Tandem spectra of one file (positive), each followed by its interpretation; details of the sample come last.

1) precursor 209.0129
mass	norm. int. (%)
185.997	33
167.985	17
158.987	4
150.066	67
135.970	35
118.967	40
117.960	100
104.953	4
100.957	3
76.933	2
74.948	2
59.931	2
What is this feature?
Likely inorganic or metal-containing ion. Estimated probability 0.80. Retention 1131 s.

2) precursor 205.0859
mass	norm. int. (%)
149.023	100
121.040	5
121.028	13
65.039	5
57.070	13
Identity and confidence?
[M+H-H2O]+ of C12H14O4, probably Monobutyl phthalate, CCCCOC(=O)c1ccccc1C(=O)O. Class: Benzene and substituted derivatives. Estimated probability 0.73. Retention 1141 s.
Annotated peaks: 57.070 C4H9+ (piece *CCCC) | 65.039 C5H5+ | 121.028 C7H5O2+ (piece *c1ccccc1C(=O)O) | 149.023 C8H5O3+ (piece *C(=O)c1ccccc1C(=O)O)
Ranked candidates for C12H14O4 [M+H-H2O]+: Monobutyl phthalate, CCCCOC(=O)c1ccccc1C(=O)O (0.73) | not listed (0.27)

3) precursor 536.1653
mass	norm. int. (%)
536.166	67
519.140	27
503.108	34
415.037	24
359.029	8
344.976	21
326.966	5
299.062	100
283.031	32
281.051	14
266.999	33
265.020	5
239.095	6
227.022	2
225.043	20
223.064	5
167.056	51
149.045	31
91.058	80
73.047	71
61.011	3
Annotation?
Mass differences fit NH3 to 519.140. Retention 1291 s.

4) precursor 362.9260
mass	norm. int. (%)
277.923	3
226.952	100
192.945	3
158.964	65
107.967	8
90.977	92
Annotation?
Likely inorganic or metal-containing ion. Estimated probability 0.80. Retention 1372 s.

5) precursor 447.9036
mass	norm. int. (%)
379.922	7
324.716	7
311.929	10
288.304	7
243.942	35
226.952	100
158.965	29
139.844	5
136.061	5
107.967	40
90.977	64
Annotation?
Likely inorganic or metal-containing ion. Estimated probability 0.80. Retention 1372 s.

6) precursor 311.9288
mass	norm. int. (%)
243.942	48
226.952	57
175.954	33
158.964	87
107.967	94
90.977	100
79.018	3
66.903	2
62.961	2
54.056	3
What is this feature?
Likely inorganic or metal-containing ion. Estimated probability 0.80. Retention 1374 s.

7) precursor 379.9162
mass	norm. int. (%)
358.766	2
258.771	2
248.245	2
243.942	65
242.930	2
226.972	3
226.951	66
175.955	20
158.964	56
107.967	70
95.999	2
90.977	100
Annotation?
Likely inorganic or metal-containing ion. Estimated probability 0.80. Retention 1380 s.

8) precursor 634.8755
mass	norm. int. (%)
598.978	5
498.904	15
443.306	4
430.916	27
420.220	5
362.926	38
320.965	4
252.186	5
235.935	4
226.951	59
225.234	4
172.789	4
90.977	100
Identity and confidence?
Likely inorganic or metal-containing ion. Estimated probability 0.80. Retention 1380 s.

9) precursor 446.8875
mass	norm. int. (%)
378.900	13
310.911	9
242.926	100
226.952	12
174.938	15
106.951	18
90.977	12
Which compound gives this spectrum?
Likely inorganic or metal-containing ion. Estimated probability 0.80. Retention 1382 s.

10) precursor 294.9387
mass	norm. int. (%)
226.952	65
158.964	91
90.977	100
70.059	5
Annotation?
Likely salt cluster ion: C4O4F6Na3+. Estimated probability 0.97. Retention 1384 s.

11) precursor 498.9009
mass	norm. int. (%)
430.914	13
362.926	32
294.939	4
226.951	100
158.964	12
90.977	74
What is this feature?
Likely inorganic or metal-containing ion. Estimated probability 0.80. Retention 1385 s.

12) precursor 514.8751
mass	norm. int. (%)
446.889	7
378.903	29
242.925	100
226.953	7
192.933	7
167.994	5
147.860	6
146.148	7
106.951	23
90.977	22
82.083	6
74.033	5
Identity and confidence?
Likely inorganic or metal-containing ion. Estimated probability 0.80. Retention 1385 s.

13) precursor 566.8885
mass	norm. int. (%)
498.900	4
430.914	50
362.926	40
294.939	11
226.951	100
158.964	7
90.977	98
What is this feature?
Likely inorganic or metal-containing ion. Estimated probability 0.80. Retention 1386 s.

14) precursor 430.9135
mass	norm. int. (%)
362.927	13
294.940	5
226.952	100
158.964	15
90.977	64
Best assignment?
Likely inorganic or metal-containing ion. Estimated probability 0.80. Retention 1389 s.

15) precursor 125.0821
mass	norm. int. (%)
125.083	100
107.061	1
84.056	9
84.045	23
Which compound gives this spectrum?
The ion is C5H9N4+. Retention 1390 s.

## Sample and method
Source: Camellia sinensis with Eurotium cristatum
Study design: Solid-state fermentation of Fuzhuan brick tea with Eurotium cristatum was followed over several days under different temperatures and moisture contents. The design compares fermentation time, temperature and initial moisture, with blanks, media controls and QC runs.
Setting: 27 C fermentation temperature
Time: day 5
Medium: 15% initial moisture
Dataset: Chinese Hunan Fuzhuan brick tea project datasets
